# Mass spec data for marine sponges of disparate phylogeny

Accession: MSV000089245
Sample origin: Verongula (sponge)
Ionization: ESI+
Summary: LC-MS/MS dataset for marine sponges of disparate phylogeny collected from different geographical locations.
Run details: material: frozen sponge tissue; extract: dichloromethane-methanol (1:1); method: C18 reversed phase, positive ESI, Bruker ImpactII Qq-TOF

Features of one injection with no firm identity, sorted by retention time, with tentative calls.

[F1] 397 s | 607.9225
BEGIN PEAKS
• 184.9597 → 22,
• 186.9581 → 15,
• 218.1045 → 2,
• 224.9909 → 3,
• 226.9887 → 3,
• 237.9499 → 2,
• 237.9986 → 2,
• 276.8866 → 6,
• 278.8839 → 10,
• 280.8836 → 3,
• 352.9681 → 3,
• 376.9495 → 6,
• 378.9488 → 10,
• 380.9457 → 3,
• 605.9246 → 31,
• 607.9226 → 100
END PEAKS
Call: Reads as inorganic or metal-containing ion. Estimated probability 0.80.

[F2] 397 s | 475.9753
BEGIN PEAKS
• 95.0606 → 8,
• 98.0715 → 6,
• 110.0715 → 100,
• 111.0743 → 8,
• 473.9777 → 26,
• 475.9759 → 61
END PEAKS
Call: By mass alone: 110.0715 C5H8N3+, 98.0715 C4H8N3+, 95.0606 C5H7N2+.

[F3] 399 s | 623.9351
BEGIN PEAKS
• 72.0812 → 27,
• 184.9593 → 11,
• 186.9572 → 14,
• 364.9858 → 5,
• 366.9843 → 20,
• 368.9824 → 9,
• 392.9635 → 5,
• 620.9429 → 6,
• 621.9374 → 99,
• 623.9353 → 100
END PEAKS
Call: Reads as inorganic or metal-containing ion. Estimated probability 0.80.

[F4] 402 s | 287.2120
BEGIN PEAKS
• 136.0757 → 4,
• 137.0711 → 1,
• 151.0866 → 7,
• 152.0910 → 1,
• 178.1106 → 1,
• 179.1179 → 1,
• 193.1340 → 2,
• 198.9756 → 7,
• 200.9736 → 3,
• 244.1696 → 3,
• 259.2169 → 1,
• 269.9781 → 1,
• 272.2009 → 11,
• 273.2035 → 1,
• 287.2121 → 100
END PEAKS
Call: Tentative composition C18H27N2O+.

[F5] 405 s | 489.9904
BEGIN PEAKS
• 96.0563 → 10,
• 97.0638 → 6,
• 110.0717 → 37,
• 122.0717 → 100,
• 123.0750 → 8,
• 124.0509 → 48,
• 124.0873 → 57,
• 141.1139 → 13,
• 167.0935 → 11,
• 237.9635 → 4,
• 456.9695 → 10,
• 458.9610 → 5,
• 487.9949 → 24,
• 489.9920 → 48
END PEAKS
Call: By mass alone: 124.0873 C6H10N3+, 124.0509 C5H6N3O+.

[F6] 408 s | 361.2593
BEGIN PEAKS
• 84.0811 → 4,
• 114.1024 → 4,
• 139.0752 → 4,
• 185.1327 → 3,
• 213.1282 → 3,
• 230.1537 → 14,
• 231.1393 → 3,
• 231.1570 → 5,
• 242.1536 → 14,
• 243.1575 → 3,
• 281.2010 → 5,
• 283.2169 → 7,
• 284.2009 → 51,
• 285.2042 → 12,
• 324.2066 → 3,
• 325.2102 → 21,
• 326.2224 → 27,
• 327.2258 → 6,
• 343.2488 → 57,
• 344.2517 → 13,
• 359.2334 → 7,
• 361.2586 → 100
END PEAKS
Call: Ion C20H33N4O2+, likely [M+H]+ of C20H32N4O2; structure open. Estimated probability 0.80.
Chance of each structure for C20H32N4O2 [M+H]+: 0.07 C=C1CCCC2(C)CC3(O)C(=C(C)C(=O)N3CCCCNC(=N)N)CC12 (in silico) | 0.03 CC1=CC2CC3(O)C(=CC(=O)N3CCCCNC(=N)N)C(C)(C)C2CC1 (in silico) | 0.90 none of these
Annotated peaks: 361.2586 C20H33N4O2+ (precursor) | 343.2488 C20H31N4O+ | 326.2224 C20H28N3O+ | 284.2009 C19H26NO+ | 283.2169 C19H27N2+ | 281.2010 C19H25N2+ | 242.1536 C16H20NO+ | 230.1537 C15H20NO+ | 213.1282 C15H17O+ | 185.1327 C14H17+ | 139.0752 C8H11O2+ | 114.1024 C5H12N3+ | 84.0811 C5H10N+

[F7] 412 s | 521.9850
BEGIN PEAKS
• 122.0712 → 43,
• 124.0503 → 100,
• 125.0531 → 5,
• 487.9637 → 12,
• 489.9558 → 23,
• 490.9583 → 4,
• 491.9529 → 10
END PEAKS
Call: By mass alone: 124.0503 C5H6N3O+, 122.0712 C6H8N3+.

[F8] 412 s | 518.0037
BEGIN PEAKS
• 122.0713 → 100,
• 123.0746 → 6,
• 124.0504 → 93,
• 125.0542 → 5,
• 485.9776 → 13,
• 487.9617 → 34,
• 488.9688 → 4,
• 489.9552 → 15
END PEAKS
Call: Tentative composition C17H22Br2N5O4+. Estimated probability 0.59.
Annotated peaks: 485.9776 C16H18Br2N5O3+ | 124.0504 C5H6N3O+ | 122.0713 C6H8N3+

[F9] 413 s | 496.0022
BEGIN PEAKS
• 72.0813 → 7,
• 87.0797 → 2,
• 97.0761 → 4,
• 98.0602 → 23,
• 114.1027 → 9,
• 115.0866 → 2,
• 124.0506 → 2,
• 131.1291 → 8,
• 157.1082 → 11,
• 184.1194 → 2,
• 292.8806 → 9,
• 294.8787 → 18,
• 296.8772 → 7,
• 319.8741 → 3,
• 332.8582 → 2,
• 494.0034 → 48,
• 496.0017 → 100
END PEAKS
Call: By mass alone: 157.1082 C6H13N4O+, 131.1291 C5H15N4+, 114.1027 C5H12N3+, 98.0602 C5H8NO+, 97.0761 C5H9N2+.

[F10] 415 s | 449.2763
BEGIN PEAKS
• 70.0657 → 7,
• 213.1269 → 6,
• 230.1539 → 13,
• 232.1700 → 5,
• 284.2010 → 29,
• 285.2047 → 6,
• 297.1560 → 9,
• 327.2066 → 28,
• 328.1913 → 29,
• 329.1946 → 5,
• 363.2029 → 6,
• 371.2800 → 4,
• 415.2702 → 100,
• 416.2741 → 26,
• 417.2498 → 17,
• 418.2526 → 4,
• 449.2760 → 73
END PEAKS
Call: Formula candidates: C23H37N4O5+, score 0.58. The first would be C23H36N4O5 as [M+H]+. If C23H37N4O5+: assigned ions: 417.2498 C22H33N4O4+, 371.2800 C22H35N4O+, 363.2029 C18H27N4O4+, 328.1913 C20H26NO3+, 327.2066 C20H27N2O2+, 297.1560 C13H21N4O4+, 284.2010 C19H26NO+, 232.1700 C15H22NO+, 230.1539 C15H20NO+, 213.1269 C15H17O+, 70.0657 C4H8N+. Losses from the precursor: CH4O to 417.2498.

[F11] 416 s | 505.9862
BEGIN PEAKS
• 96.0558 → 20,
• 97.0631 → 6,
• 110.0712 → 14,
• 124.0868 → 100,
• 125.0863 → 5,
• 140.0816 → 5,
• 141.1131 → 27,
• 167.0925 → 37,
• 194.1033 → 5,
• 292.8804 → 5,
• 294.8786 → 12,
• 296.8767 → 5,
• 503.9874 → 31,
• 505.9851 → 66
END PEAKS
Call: By mass alone: 167.0925 C7H11N4O+, 141.1131 C6H13N4+, 124.0868 C6H10N3+, 110.0712 C5H8N3+, 96.0558 C4H6N3+.

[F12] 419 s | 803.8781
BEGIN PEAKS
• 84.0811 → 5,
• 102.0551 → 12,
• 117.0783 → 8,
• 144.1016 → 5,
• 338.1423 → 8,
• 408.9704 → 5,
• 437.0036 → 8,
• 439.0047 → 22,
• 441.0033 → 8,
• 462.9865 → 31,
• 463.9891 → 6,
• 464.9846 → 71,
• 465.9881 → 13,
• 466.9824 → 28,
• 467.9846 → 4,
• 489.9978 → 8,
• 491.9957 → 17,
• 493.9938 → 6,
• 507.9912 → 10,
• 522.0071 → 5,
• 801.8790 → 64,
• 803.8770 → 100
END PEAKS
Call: By mass alone: 144.1016 C7H14NO2+, 102.0551 C4H8NO2+, 84.0811 C5H10N+.

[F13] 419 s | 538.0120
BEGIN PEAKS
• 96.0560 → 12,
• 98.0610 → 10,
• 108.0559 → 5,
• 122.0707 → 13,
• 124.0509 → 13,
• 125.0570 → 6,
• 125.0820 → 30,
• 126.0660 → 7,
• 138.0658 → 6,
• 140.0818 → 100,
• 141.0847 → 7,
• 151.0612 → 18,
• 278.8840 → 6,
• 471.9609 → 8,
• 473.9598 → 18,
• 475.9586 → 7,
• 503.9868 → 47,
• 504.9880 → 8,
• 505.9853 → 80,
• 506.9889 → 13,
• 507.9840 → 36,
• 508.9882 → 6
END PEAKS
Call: Losses from the precursor: CH4O to 505.9853. By mass alone: 151.0612 C6H7N4O+, 140.0818 C6H10N3O+, 138.0658 C6H8N3O+, 126.0660 C5H8N3O+, 125.0820 C5H9N4+, 124.0509 C5H6N3O+, 122.0707 C6H8N3+, 96.0560 C4H6N3+.

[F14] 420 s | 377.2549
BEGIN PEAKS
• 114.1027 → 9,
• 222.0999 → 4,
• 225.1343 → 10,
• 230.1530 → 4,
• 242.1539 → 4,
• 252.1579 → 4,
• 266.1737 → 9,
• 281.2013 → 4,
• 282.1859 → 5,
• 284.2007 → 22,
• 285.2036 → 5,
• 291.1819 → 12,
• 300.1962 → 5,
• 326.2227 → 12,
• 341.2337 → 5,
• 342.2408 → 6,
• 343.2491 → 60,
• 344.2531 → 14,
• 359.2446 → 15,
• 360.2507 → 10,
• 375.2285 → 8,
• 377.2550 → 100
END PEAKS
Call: Formula candidates: C20H33N4O3+, score 0.88. The first would be C20H32N4O3 as [M+H]+. If C20H33N4O3+: fragment formulas: 359.2446 C20H31N4O2+, 341.2337 C20H29N4O+, 300.1962 C19H26NO2+, 291.1819 C15H23N4O2+, 284.2007 C19H26NO+, 282.1859 C19H24NO+, 281.2013 C19H25N2+, 242.1539 C16H20NO+, 230.1530 C15H20NO+, 225.1343 C10H17N4O2+, 114.1027 C5H12N3+. Losses from the precursor: H2O to 359.2446.

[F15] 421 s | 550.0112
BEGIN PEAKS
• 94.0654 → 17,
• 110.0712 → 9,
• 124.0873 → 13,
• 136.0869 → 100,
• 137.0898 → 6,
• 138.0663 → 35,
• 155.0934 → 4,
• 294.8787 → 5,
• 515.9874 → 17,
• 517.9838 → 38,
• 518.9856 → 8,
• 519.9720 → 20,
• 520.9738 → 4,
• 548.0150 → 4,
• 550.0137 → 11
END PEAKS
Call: Losses from the precursor: CH4O to 517.9838. By mass alone: 138.0663 C6H8N3O+, 136.0869 C7H10N3+, 124.0873 C6H10N3+, 110.0712 C5H8N3+, 94.0654 C6H8N+.

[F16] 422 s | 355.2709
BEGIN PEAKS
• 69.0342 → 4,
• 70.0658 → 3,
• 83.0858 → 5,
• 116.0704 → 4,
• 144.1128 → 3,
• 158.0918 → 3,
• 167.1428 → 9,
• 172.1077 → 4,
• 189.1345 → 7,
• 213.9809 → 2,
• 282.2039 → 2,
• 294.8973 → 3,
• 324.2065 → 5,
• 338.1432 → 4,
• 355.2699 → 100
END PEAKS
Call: Ion C18H35N4O3+, likely [M+H]+ of C18H34N4O3; structure open. Likely class: Carboxylic acids and derivatives. Estimated probability 0.83.
Annotated peaks: 355.2699 C18H35N4O3+ (precursor) | 189.1345 C7H17N4O2+ | 172.1077 C7H14N3O2+ | 167.1428 C11H19O+ | 158.0918 C6H12N3O2+ | 144.1128 C6H14N3O+ | 116.0704 C5H10NO2+ | 83.0858 C6H11+ | 70.0658 C4H8N+ | 69.0342 C4H5O+

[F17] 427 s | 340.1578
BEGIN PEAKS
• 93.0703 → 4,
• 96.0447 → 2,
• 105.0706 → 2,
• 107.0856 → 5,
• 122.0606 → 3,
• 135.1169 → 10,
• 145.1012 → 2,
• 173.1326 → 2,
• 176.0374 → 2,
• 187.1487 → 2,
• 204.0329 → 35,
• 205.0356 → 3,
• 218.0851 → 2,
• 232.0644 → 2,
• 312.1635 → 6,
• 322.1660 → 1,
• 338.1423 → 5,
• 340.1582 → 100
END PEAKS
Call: Tentative composition C17H26NO4S+. Estimated probability 0.53.
Annotated peaks: 340.1582 C17H26NO4S+ (precursor) | 312.1635 C16H26NO3S+ | 232.0644 C9H14NO4S+ | 218.0851 C9H16NO3S+ | 204.0329 C7H10NO4S+ | 187.1487 C14H19+ | 176.0374 C6H10NO3S+ | 173.1326 C13H17+ | 145.1012 C11H13+ | 135.1169 C10H15+ | 122.0606 C7H8NO+ | 107.0856 C8H11+ | 105.0706 C8H9+ | 96.0447 C5H6NO+ | 93.0703 C7H9+

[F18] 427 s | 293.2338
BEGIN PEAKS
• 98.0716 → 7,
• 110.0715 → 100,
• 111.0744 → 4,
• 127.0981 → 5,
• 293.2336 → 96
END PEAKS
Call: Ion C16H29N4O+, likely [M+H]+ of C16H28N4O; structure open. Estimated probability 0.86.
Annotated peaks: 293.2336 C16H29N4O+ (precursor) | 127.0981 C5H11N4+ | 110.0715 C5H8N3+ | 98.0716 C4H8N3+

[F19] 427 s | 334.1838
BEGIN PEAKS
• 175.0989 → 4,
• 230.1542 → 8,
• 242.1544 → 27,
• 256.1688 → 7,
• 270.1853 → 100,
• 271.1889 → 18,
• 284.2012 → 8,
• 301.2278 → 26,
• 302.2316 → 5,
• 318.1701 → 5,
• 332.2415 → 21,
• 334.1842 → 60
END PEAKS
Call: Formula candidates: C19H28NO2S+, score 0.55. The first would be C19H27NO2S as [M+H]+. If C19H28NO2S+: fragments: 284.2012 C19H26NO+, 270.1853 C18H24NO+, 256.1688 C17H22NO+, 242.1544 C16H20NO+, 230.1542 C15H20NO+.

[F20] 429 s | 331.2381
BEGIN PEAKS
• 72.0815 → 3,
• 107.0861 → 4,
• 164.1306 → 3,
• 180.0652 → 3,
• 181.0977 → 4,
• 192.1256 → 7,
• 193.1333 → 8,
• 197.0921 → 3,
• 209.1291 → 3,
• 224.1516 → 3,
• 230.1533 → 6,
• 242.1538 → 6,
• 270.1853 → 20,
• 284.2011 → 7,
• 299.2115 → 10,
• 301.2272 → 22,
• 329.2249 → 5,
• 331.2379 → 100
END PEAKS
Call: Ion C20H31N2O2+, likely [M+H]+ of C20H30N2O2; structure open. Estimated probability 0.84.
Annotated peaks: 331.2379 C20H31N2O2+ (precursor) | 301.2272 C19H29N2O+ | 299.2115 C19H27N2O+ | 284.2011 C19H26NO+ | 270.1853 C18H24NO+ | 242.1538 C16H20NO+ | 230.1533 C15H20NO+ | 224.1516 C12H20N2O2+• | 209.1291 C11H17N2O2+ | 193.1333 C11H17N2O+ | 192.1256 C11H16N2O+• | 181.0977 C9H13N2O2+ | 164.1306 C10H16N2+• | 107.0861 C8H11+ | 72.0815 C4H10N+

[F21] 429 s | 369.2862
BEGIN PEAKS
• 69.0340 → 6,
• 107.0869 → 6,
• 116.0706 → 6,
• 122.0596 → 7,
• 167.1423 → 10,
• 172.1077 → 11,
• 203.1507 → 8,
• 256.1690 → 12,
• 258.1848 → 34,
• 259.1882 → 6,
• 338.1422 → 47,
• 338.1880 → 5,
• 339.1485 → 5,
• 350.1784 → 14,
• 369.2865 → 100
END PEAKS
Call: By mass alone: 172.1077 C7H14N3O2+, 122.0596 C7H8NO+, 116.0706 C5H10NO2+, 69.0340 C4H5O+.

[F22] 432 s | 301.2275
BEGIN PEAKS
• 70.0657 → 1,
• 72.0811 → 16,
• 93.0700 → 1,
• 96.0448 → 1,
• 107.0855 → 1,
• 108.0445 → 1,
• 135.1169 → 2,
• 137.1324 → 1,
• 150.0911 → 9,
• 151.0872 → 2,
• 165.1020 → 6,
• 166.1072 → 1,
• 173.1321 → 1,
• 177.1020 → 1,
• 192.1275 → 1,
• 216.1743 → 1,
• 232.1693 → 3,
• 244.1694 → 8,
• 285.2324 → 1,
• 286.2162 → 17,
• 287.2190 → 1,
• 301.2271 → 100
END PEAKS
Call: Composition C19H29N2O+; not identified further. This scan alone may not settle the call. Estimated probability 0.93.
Annotated peaks: 301.2271 C19H29N2O+ (precursor) | 244.1694 C16H22NO+ | 232.1693 C15H22NO+ | 216.1743 C15H22N+ | 177.1020 C10H13N2O+ | 173.1321 C13H17+ | 165.1020 C9H13N2O+ | 151.0872 C8H11N2O+ | 150.0911 C9H12NO+ | 137.1324 C10H17+ | 135.1169 C10H15+ | 108.0445 C6H6NO+ | 107.0855 C8H11+ | 96.0448 C5H6NO+ | 93.0700 C7H9+ | 72.0811 C4H10N+ | 70.0657 C4H8N+
